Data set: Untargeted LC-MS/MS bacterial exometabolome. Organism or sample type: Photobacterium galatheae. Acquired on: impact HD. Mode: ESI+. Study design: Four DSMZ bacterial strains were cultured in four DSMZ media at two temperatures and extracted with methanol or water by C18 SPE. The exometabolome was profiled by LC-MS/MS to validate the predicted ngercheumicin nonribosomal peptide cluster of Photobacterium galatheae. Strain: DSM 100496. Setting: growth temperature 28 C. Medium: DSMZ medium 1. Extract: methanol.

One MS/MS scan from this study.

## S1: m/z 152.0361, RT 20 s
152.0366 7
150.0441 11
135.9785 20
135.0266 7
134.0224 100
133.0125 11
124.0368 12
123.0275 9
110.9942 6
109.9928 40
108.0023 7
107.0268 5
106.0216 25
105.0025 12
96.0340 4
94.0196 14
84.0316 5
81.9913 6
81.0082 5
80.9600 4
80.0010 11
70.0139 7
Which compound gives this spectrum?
Best ion formula, uncertain: C7H6NO3+. This scan alone may not settle the call. Some main peaks are unassigned, so the spectrum may be mixed.
